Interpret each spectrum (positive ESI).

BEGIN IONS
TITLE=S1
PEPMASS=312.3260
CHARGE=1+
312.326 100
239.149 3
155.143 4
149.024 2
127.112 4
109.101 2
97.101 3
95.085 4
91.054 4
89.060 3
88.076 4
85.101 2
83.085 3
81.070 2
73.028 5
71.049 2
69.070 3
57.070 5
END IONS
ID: Best ion formula, uncertain: C20H42NO+. Estimated probability 0.76. Elutes at 562 s.
Peaks: 57.070 C4H9+; 69.070 C5H9+; 71.049 C4H7O+; 81.070 C6H9+; 83.085 C6H11+; 85.101 C6H13+; 88.076 C4H10NO+; 95.085 C7H11+; 97.101 C7H13+; 109.101 C8H13+; 127.112 C8H15O+; 155.143 C10H19O+; 312.326 C20H42NO+ precursor

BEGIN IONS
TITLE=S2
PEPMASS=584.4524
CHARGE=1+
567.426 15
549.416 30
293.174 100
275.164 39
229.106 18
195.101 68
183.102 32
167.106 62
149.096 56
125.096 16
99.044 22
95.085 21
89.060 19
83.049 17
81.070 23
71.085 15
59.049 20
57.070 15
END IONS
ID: Best ion formula, uncertain: C33H62NO7+. Estimated probability 0.58. Elutes at 562 s.
Peaks: 57.070 C4H9+; 59.049 C3H7O+; 71.085 C5H11+; 81.070 C6H9+; 83.049 C5H7O+; 95.085 C7H11+; 99.044 C5H7O2+; 125.096 C8H13O+; 149.096 C10H13O+; 167.106 C10H15O2+; 183.102 C10H15O3+; 195.101 C11H15O3+; 229.106 C11H17O5+; 275.164 C17H23O3+; 293.174 C17H25O4+; 549.416 C33H57O6+ (loss of H2O + NH3); 567.426 C33H59O7+ (loss of NH3)

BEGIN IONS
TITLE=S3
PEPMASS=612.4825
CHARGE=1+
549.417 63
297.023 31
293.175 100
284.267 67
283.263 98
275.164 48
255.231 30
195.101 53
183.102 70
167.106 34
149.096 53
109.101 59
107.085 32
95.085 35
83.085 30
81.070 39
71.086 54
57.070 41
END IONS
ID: C35H66NO7+; most likely C35H62O7 as [M+NH4]+. No structure assigned. Estimated probability 0.77. Elutes at 562 s.
Peaks: 57.070 C4H9+; 71.086 C5H11+; 81.070 C6H9+; 83.085 C6H11+; 95.085 C7H11+; 107.085 C8H11+; 109.101 C8H13+; 149.096 C10H13O+; 167.106 C10H15O2+; 183.102 C10H15O3+; 195.101 C11H15O3+; 255.231 C16H31O2+; 275.164 C17H23O3+; 283.263 C18H35O2+; 293.175 C17H25O4+

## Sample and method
Source given for the study: built environment
Acquired on: Q Exactive
Preparation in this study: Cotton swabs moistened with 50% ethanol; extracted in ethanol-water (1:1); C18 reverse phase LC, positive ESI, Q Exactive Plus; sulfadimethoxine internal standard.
Setting: teaching building
Surface location: elevator_callButton
Extract: 50% ethanol
Material: metal surface swab
Method: C18 positive ESI Q Exactive Plus
Study: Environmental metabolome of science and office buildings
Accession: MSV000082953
